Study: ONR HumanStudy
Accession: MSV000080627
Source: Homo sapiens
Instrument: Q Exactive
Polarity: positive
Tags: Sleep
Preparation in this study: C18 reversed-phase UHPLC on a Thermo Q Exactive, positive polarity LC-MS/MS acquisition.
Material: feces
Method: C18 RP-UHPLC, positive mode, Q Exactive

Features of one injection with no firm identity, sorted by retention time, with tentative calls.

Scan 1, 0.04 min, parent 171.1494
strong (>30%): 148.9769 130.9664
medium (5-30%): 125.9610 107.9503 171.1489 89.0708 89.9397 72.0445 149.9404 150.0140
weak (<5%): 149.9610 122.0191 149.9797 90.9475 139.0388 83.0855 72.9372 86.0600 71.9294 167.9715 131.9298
Best ion formula, uncertain: C9H19N2O+. Much of the strong signal is not assigned to this ion.

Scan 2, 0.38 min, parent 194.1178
strong (>30%): 194.1176 [C11H16NO2+ (precursor)] 108.0807 [C7H10N+ (C4H6O2 lost)] 87.0440 [C4H7O2+]
medium (5-30%): 172.9525 110.0600 [C6H8NO+ (C5H8O lost)] 172.9925 190.9634 154.9415 129.0182 135.0441 [C8H7O2+ (C3H9N lost)] 109.9586 188.9246 109.0839 144.9976
weak (<5%): 149.0594 [C9H9O2+ (C2H7N lost)] 153.0547 122.0602 [C7H8NO+ (C4H8O lost)] 170.9734 150.0548 [C8H8NO2+ (C3H8 lost)] 84.0807 [C5H10N+] 116.9661 89.0597 150.0910 [C9H12NO+ (C2H4O lost)] 113.9637 141.9702 85.0283 56.9651 157.0134
Best ion formula, uncertain: C11H16NO2+. (p = 0.84)

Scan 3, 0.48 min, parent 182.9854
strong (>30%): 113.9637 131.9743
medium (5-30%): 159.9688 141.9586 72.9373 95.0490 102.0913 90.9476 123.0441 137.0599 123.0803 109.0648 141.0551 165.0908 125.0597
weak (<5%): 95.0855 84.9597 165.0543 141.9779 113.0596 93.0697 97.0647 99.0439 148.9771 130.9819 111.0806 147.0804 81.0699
Reads as inorganic or metal-containing ion. This scan alone may not settle the call. (p = 0.78)

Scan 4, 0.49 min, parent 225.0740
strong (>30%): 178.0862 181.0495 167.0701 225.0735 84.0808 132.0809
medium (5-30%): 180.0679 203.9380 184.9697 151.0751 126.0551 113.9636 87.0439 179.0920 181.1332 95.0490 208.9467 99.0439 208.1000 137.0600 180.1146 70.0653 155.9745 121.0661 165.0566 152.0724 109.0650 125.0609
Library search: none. No confident formula. Low-mass fragments fit 132.0809 C9H10N+, 87.0439 C4H7O2+, 70.0653 C4H8N+. Often a marker: 70.0653 (proline immonium); isomers are possible.

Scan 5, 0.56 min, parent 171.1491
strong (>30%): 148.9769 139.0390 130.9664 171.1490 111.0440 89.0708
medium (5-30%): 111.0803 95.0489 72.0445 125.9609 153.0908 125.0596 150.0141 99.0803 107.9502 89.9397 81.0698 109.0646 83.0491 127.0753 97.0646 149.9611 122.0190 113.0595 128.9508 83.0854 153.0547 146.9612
Best ion formula, uncertain: C9H19N2O+. Much of the strong signal is not assigned to this ion.

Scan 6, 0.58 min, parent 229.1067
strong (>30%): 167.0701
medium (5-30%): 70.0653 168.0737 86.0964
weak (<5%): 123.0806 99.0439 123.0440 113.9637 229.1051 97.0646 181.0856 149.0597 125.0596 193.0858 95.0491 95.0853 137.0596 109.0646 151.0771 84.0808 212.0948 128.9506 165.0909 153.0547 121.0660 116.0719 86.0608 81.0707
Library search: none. No confident formula. Low-mass fragments fit 86.0964 C5H12N+, 70.0653 C4H8N+. Often a marker: 70.0653 (proline immonium); isomers are possible.

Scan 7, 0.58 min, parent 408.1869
strong (>30%): 167.0702 [C9H11O3+]
medium (5-30%): 211.0964 [C11H15O4+] 168.0735 229.1067 [C11H17O5+] 193.0859 [C11H13O3+]
weak (<5%): 181.0857 85.0284
Tentatively COc1cc(CC(O)CO)cc(OC)c1OC1OC(CO)C(O)C(O)C1O or a related isomer (C17H26O10, [M+NH4]+). (p = 0.53).
Candidates for C17H26O10 [M+NH4]+, with the chance of each: COc1cc(CC(O)CO)cc(OC)c1OC1OC(CO)C(O)C(O)C1O (53%); Todatriol glucoside, COc1cc(CC(O)COC2OC(CO)C(O)C(O)C2O)cc(O)c1OC (10%); COc1cc(CC(O)COC2OC(CO)C(O)C(O)C2O)cc(OC)c1O (6%); something else (31%)

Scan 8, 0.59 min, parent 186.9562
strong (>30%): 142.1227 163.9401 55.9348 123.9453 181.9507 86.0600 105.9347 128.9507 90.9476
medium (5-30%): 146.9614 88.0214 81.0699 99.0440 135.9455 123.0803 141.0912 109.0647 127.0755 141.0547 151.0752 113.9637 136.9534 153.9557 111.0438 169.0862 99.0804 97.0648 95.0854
Reads as inorganic or metal-containing ion. (p = 0.80)

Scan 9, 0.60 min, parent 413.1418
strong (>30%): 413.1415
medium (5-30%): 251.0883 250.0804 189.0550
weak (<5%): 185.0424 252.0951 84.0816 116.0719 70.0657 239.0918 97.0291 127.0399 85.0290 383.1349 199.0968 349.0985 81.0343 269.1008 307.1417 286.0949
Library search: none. No confident formula. Losses from the precursor: C6H10O5 to 251.0883. Low-mass fragments fit 97.0291 C5H5O2+, 85.0290 C4H5O2+, 84.0816 C5H10N+, 70.0657 C4H8N+.

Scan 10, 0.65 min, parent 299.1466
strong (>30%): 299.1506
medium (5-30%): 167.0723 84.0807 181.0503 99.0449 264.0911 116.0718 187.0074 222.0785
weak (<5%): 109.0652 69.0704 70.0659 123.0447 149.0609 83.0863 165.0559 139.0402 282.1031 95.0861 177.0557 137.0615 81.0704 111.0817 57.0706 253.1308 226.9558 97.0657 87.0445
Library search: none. No confident formula. Low-mass fragments fit 99.0449 C5H7O2+, 97.0657 C6H9O+, 95.0861 C7H11+, 87.0445 C4H7O2+, 84.0807 C5H10N+, 83.0863 C6H11+, 81.0704 C6H9+, 70.0659 C4H8N+, 69.0704 C5H9+, 57.0706 C4H9+. Often a marker: 84.0807 (lysine or pipecolate immonium), 70.0659 (proline immonium); isomers are possible.

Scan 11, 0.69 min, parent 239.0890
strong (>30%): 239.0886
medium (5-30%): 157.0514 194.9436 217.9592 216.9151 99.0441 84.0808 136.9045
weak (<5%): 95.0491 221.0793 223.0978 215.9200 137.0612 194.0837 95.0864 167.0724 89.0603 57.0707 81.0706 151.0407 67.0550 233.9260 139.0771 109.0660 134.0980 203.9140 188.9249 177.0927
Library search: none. No confident formula. Losses from the precursor: H2O to 221.0793. Low-mass fragments fit 95.0864 C7H11+, 89.0603 C4H9O2+, 84.0808 C5H10N+, 81.0706 C6H9+, 67.0550 C5H7+, 57.0707 C4H9+. Often a marker: 89.0603 (polyethylene glycol unit), 84.0808 (lysine or pipecolate immonium); isomers are possible.

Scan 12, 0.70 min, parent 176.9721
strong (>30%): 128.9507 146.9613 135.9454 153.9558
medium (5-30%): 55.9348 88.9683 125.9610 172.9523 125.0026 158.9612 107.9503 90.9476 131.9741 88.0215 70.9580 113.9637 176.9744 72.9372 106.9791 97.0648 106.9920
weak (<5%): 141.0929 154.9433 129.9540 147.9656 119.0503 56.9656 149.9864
Reads as inorganic or metal-containing ion. (p = 0.80)

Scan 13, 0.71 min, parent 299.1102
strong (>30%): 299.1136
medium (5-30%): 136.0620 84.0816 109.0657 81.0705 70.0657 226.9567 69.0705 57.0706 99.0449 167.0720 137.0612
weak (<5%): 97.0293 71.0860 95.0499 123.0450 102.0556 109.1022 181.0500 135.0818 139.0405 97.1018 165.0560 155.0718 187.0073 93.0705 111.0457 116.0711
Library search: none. No confident formula. Low-mass fragments fit 123.0450 C7H7O2+, 116.0711 C5H10NO2+, 109.1022 C8H13+, 109.0657 C7H9O+, 102.0556 C4H8NO2+, 99.0449 C5H7O2+, 97.1018 C7H13+, 97.0293 C5H5O2+, 95.0499 C6H7O+, 93.0705 C7H9+, 84.0816 C5H10N+, 81.0705 C6H9+, 71.0860 C5H11+, 70.0657 C4H8N+, 69.0705 C5H9+, 57.0706 C4H9+. Often a marker: 84.0816 (lysine or pipecolate immonium), 70.0657 (proline immonium); isomers are possible.

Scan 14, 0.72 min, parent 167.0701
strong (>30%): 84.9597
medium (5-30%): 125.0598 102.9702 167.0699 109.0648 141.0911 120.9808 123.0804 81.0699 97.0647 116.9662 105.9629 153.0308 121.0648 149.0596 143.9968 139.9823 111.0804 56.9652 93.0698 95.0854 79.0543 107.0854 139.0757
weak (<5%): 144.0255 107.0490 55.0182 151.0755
Likely formula C9H10O3 ([M+H]+, ion C9H11O3+). Much of the strong signal is not assigned to this ion.

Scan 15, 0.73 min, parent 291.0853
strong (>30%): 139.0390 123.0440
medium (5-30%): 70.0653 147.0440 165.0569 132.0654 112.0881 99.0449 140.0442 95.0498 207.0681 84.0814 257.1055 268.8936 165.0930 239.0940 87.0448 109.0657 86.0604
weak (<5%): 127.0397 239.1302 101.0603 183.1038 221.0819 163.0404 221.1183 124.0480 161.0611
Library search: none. No confident formula. Low-mass fragments fit 132.0654 C5H10NO3+, 109.0657 C7H9O+, 99.0449 C5H7O2+, 95.0498 C6H7O+, 87.0448 C4H7O2+, 86.0604 C4H8NO+, 84.0814 C5H10N+, 70.0653 C4H8N+. Often a marker: 70.0653 (proline immonium); isomers are possible.
